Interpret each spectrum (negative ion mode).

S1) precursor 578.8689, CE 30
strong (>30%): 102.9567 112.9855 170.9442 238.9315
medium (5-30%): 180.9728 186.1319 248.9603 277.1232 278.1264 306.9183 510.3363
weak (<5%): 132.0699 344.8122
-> Reads as inorganic or metal-containing ion. The spectrum may be mixed. Observed at 6.7 min.

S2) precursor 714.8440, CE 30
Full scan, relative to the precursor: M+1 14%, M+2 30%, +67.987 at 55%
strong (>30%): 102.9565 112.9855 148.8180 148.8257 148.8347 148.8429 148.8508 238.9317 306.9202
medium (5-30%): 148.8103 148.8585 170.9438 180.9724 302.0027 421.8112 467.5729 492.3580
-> Probably not a sample metabolite as such: salt cluster ion, C10H10O20ClNa10-. Observed at 6.8 min.

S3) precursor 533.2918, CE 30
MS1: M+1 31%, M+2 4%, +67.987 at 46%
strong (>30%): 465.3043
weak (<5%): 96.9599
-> C28H46NaO6S-; most likely C27H46O4S as [M-H+HCOONa]-. No structure assigned. Class: Steroids and steroid derivatives. Another ion of the same compound would help confirm this. Observed at 6.7 min.

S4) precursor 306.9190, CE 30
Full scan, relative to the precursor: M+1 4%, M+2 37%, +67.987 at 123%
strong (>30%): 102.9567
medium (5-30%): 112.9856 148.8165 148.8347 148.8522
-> Reads as inorganic or metal-containing ion. Observed at 6.7 min.

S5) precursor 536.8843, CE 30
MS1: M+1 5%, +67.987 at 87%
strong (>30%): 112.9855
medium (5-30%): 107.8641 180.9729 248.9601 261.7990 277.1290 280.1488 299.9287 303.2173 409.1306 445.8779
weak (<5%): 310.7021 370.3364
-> Reads as inorganic or metal-containing ion. Observed at 6.7 min.

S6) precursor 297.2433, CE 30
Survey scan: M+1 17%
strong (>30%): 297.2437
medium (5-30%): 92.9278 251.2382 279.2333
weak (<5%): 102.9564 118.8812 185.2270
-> Tentative composition C18H33O3-. Possibly formed in the source. Observed at 6.7 min.

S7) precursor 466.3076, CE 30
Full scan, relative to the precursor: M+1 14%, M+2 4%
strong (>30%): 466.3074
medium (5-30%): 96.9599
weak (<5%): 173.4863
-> Tentative composition C27H45O4S-. What was isolated is the M+1 isotope of that ion. Observed at 6.7 min.

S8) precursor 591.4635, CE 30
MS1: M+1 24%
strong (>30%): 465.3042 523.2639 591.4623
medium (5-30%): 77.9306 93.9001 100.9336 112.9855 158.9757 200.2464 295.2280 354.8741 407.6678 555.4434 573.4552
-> The ion is C36H63O6-. A better scan would help confirm this. Some main peaks are unassigned, so the spectrum may be mixed. Observed at 6.8 min.

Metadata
Species: Helicoverpa armigera
MS platform: Thermo Fusion Tribrid Orbitrap
Preparation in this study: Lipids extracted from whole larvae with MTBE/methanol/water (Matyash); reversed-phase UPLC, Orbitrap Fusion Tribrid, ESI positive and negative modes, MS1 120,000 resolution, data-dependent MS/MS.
Time: late response (48 h)
Treatment: artificial diet (control)
Material: whole larvae
Medium: artificial diet
Method: negative mode
Dataset: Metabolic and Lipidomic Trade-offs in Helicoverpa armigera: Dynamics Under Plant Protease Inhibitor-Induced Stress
